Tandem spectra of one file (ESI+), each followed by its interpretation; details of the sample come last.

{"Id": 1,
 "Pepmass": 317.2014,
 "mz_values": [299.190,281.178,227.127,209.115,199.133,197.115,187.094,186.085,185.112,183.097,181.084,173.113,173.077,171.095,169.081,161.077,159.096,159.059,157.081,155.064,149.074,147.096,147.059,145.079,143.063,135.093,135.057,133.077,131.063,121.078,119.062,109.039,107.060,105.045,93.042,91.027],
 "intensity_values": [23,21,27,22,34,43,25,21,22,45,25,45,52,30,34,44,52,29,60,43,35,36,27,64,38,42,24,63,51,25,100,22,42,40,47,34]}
Neutral losses: H2O to 299.190. Fragments with one fitting formula: 109.039 C5H5N2O+, 105.045 C6H5N2+. No confident formula. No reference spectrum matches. tR 1.7 min.

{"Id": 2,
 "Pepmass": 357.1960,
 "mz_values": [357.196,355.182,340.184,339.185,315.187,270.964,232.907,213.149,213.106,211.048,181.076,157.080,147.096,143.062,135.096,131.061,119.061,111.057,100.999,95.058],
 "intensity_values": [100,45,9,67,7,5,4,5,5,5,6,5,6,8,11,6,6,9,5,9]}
Neutral losses: H2O to 339.185. Fragments with one fitting formula: 119.061 C7H7N2+. No confident formula. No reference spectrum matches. tR 1.7 min.

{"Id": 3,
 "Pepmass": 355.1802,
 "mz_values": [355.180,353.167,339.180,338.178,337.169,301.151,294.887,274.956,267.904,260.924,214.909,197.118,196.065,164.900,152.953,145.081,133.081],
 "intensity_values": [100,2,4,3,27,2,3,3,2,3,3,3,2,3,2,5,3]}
Neutral losses: H2O to 337.169. Formula candidates: C24H23N2O+, score 0.46. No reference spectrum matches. tR 2.8 min.

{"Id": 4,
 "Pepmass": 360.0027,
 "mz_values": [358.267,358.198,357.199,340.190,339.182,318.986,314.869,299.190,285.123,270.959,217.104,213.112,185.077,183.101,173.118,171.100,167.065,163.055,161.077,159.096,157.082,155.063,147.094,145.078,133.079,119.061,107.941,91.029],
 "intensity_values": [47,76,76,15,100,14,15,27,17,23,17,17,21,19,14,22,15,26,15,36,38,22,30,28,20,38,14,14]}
Fragments with one fitting formula: 91.029 C5H3N2+. No confident formula. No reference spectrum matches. tR 2.9 min.

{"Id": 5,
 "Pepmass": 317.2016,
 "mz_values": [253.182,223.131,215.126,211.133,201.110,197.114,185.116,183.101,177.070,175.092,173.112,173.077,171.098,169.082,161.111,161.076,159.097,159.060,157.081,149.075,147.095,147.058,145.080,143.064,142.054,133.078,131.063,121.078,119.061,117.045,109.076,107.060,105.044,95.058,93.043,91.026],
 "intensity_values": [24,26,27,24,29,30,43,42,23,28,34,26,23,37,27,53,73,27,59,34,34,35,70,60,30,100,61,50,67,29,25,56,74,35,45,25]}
Fragments with one fitting formula: 109.076 C6H9N2+, 107.060 C6H7N2+. No confident formula. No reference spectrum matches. tR 3.5 min.

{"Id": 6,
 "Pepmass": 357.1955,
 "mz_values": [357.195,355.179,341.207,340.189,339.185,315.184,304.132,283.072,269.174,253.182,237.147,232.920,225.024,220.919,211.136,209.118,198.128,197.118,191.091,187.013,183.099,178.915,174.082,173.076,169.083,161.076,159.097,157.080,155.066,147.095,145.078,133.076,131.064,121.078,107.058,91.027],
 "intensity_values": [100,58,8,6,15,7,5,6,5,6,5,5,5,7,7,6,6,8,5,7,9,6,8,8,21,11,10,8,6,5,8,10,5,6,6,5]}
Neutral losses: H2O to 339.185, C2H2O to 315.184, C6H10O4 to 211.136. Fragments with one fitting formula: 133.076 C8H9N2+. No confident formula. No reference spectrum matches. tR 3.6 min.

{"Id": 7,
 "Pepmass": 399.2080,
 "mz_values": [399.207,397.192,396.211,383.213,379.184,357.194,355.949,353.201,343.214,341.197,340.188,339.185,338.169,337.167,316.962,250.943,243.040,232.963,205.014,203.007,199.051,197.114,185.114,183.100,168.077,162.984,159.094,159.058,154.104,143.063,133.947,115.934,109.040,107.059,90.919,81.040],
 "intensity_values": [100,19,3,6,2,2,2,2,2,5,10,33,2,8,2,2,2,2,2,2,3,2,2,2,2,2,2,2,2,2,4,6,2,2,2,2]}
Neutral losses: C2H4O2 to 339.185. Fragments with one fitting formula: 168.077 C7H10N3O2+, 109.040 C5H5N2O+. Formula candidates: C26H27N2O2+, score 0.24. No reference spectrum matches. tR 3.7 min.

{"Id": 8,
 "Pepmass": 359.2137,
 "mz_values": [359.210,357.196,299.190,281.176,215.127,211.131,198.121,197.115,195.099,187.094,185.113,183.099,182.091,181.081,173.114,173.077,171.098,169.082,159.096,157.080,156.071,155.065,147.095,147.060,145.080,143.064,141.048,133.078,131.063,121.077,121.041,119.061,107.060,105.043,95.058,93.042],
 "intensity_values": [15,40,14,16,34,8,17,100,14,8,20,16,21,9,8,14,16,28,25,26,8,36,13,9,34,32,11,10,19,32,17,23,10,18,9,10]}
Fragments with one fitting formula: 107.060 C6H7N2+. No confident formula. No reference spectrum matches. tR 3.8 min.

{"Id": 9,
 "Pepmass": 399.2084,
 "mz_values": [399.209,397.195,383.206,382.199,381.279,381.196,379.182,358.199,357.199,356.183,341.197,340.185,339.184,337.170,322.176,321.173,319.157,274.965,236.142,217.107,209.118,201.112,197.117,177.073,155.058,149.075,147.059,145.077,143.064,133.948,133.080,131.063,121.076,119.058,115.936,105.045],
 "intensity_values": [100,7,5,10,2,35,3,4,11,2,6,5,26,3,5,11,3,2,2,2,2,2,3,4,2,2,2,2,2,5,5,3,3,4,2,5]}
Tentative composition C23H28FN2O3+. tR 3.8 min.

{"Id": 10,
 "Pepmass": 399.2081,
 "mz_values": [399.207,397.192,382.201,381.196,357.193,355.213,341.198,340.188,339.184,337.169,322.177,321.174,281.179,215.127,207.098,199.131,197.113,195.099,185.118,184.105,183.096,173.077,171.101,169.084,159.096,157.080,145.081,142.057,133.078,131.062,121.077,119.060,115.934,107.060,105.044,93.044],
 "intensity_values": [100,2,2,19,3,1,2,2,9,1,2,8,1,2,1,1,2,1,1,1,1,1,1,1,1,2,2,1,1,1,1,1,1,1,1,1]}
Neutral losses: H2O to 381.196. Fragments with one fitting formula: 107.060 C6H7N2+. No confident formula. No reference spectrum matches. tR 3.9 min.

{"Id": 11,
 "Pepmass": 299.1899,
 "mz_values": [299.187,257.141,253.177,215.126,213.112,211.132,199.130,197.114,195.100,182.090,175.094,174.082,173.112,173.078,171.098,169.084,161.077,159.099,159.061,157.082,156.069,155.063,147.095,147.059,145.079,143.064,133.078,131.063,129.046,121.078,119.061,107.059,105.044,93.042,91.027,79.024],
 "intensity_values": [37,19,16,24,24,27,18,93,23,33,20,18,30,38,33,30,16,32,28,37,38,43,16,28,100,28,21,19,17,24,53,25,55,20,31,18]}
Neutral losses: C3H6 to 257.141. No confident formula. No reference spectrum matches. tR 3.9 min.

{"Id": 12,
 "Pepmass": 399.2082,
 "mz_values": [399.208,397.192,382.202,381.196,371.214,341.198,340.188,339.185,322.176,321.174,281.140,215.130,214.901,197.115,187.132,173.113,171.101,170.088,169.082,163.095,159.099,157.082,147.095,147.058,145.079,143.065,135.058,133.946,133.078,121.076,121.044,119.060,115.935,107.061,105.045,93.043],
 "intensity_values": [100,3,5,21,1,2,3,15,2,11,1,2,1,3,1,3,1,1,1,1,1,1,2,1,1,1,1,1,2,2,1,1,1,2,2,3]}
Neutral losses: H2O to 381.196. Fragments with one fitting formula: 121.076 C7H9N2+, 107.061 C6H7N2+, 105.045 C6H5N2+. No confident formula. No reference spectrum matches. tR 3.9 min.

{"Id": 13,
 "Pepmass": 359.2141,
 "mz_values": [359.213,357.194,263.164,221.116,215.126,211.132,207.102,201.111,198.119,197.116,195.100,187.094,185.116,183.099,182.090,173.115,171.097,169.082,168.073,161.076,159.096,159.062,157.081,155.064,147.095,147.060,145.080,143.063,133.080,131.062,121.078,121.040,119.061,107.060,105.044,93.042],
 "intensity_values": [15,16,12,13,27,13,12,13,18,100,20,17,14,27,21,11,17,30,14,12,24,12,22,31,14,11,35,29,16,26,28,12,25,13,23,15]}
Fragments with one fitting formula: 119.061 C7H7N2+, 107.060 C6H7N2+, 105.044 C6H5N2+. No confident formula. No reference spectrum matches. tR 3.9 min.

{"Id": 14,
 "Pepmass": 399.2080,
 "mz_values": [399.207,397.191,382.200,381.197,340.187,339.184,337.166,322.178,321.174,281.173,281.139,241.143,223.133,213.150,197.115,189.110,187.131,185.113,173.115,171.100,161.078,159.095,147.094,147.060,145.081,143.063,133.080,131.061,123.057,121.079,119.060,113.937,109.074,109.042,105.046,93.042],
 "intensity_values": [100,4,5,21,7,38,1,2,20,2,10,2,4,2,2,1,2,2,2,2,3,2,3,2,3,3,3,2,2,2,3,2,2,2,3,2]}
Neutral losses: H2O to 381.197. Formula candidates: C22H33NaO3P+, score 0.14. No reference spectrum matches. tR 3.9 min.

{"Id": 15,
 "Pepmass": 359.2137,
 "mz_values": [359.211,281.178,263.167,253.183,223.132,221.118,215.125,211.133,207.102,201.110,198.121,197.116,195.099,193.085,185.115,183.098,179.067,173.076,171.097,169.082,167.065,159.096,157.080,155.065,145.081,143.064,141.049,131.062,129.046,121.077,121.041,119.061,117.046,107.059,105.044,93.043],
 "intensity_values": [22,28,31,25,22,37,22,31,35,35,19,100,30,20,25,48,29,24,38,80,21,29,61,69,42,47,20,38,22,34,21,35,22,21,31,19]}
Fragments with one fitting formula: 121.077 C7H9N2+, 105.044 C6H5N2+. No confident formula. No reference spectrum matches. tR 3.9 min.

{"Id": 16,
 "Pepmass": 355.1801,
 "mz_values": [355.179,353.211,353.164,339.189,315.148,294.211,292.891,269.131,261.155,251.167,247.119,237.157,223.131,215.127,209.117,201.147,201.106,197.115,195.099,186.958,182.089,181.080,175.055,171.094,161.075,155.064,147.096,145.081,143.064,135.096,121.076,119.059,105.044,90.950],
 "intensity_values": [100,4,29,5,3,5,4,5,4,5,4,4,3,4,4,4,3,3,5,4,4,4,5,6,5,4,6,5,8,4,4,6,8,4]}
Fragments with one fitting formula: 121.076 C7H9N2+, 105.044 C6H5N2+. No confident formula. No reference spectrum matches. tR 4.1 min.

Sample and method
Source: Sarcophyton glaucum
Mass spectrometer: maXis
Sample metadata: material: soft coral tissue, dried; latitude and longitude as deposited: 7.18 N, 134.36 E; genotype: clade F; extract: dichloromethane-methanol (1:1); method: C18 reverse phase, ESI positive, maXis
Data set: Sarcophyton coral samples from Palau
